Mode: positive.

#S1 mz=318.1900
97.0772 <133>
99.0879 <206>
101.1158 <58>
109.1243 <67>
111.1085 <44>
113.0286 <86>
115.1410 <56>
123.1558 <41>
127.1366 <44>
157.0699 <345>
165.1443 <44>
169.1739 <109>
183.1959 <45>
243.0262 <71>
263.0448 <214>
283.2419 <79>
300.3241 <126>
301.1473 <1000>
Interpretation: Ion formula probably C15H28NO6+. This scan alone may not settle the call. Eluted at 6.0 min.

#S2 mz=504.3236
97.0646 <51> C6H9O+
99.0439 <48>
101.0596 <18>
109.0643 <14>
111.0441 <17>
111.0813 <20>
113.0596 <34>
115.0750 <18>
123.0802 <23>
133.0866 <16>
177.1139 <12>
224.0883 <12>
237.2135 <12>
258.1845 <12>
319.1096 <64> C17H20O4P+
375.1724 <1000> C21H28O4P+
431.2352 <638> C25H36O4P+ loss of C4H11N
487.2983 <159> C29H44O4P+ loss of NH3
Interpretation: Ion formula probably C29H47NO4P+. (p = 0.59). Eluted at 6.0 min.
Candidates for C29H43O4P [M+NH4]+, with the chance of each: 0.47 CC(C)(C)c1cc2c(c(C(C)(C)C)c1)OP(=O)(O)Oc1c(cc(C(C)(C)C)cc1C(C)(C)C)C2 | 0.53 none of these

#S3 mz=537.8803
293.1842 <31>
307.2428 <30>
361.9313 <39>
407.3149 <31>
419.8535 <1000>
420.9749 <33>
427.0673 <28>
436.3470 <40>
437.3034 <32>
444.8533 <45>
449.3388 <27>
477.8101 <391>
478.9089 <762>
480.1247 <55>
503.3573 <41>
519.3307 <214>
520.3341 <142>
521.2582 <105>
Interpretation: Likely inorganic or metal-containing ion. This scan alone may not settle the call. (p = 0.78). Eluted at 6.2 min.

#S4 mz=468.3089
104.1067 <139> C5H14NO+
184.0610 <279> C8H10NO4+
450.2989 <1000> C22H45NO6P+ loss of H2O
451.3653 <23>
Interpretation: Ion formula probably C22H47NO7P+. (p = 0.76). Eluted at 6.3 min.

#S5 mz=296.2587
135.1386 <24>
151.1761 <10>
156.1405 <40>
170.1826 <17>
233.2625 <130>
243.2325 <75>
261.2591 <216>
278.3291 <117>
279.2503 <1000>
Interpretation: The ion is C18H34NO2+. This scan alone may not settle the call. Some main peaks are unassigned, so the spectrum may be mixed. Eluted at 6.3 min.

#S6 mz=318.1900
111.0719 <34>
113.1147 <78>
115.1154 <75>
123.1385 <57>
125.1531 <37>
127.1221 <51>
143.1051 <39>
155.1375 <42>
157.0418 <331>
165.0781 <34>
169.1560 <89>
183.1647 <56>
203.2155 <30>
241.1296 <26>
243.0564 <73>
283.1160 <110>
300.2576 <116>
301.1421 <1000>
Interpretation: Ion formula probably C15H28NO6+. This scan alone may not settle the call. Eluted at 6.4 min.

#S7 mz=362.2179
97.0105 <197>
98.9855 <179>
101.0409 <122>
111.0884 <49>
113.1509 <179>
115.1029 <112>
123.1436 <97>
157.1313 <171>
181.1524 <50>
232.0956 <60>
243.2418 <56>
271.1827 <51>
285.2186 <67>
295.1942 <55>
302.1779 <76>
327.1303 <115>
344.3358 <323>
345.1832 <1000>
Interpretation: Ion formula probably C17H32NO7+. This scan alone may not settle the call. Some main peaks are unassigned, so the spectrum may be mixed. Eluted at 6.4 min.

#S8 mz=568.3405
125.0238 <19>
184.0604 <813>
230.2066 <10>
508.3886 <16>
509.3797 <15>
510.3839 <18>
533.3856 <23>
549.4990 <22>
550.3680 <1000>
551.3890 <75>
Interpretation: Ion formula probably C30H51NO7P+. This scan alone may not settle the call. Some main peaks are unassigned, so the spectrum may be mixed. Eluted at 6.5 min.

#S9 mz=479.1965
117.0101 <525>
127.0157 <498> C2H8O4P+
147.0209 <418> C5H8O3P+
159.0209 <43> C6H8O3P+
165.0314 <69> C5H10O4P+
179.0471 <283> C6H12O4P+
188.9717 <32>
195.0422 <100> C6H12O5P+
206.9824 <56> C2H9O7P2+
209.0578 <210> C7H14O5P+
211.0524 <87> C10H12O3P+
227.0686 <125>
243.0188 <267> C6H13O6P2+
273.0295 <1000> C7H15O7P2+
323.1775 <124> C18H28O3P+
353.1886 <180> C19H30O4P+
419.8546 <48>
479.1961 <163> precursor
Interpretation: C21H37O8P2+; most likely C21H36O8P2 as [M+H]+. No structure assigned. (p = 0.81). Eluted at 6.6 min.
Candidates for C21H36O8P2 [M+H]+, with the chance of each: 0.13 COP(=O)(OC)OCC1(CO)COP(Oc2ccc(C(C)(C)C)cc2C(C)(C)C)OC1 (in silico) | 0.87 none of these

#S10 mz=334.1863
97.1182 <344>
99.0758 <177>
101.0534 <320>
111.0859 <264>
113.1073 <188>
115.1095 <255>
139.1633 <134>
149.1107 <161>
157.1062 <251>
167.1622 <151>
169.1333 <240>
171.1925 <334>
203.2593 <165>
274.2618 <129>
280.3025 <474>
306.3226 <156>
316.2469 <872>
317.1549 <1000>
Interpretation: The ion is C15H28NO7+. This scan alone may not settle the call. Eluted at 6.7 min.

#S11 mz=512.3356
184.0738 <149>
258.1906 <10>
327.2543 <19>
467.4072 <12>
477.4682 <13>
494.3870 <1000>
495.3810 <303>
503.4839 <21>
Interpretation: Ion formula probably C24H51NO8P+. This scan alone may not settle the call. Some main peaks are unassigned, so the spectrum may be mixed. Eluted at 6.7 min.

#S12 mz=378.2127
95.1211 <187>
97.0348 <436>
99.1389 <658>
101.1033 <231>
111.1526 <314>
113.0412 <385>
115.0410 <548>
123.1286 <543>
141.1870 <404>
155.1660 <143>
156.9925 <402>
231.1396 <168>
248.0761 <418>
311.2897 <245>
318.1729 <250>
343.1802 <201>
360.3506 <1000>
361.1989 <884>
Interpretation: Not annotated. Eluted at 6.8 min.

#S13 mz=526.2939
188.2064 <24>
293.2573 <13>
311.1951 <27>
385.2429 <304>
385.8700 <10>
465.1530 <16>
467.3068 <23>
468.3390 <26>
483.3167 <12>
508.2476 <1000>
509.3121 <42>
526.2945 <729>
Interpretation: Ion formula probably C30H36N7O2+. This scan alone may not settle the call. Eluted at 6.8 min.

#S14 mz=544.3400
184.0345 <237>
444.0169 <10>
473.4178 <130>
484.2876 <49>
485.2572 <118>
509.3208 <17>
526.3277 <1000> C28H49NO6P+ loss of H2O
527.2500 <49>
544.3453 <69> precursor
Interpretation: Ion formula probably C28H51NO7P+. This scan alone may not settle the call. (p = 0.78). Eluted at 6.9 min.

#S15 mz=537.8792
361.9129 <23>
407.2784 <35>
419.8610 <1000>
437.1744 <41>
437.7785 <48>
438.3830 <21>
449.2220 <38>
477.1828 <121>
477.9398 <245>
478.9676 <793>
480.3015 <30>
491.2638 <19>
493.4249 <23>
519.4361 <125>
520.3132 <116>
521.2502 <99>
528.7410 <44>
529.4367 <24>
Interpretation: Likely inorganic or metal-containing ion. (p = 0.80). Eluted at 6.9 min.

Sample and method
Organism or sample type: Homo sapiens
Mass spectrometer: LTQ Velos ETD
Study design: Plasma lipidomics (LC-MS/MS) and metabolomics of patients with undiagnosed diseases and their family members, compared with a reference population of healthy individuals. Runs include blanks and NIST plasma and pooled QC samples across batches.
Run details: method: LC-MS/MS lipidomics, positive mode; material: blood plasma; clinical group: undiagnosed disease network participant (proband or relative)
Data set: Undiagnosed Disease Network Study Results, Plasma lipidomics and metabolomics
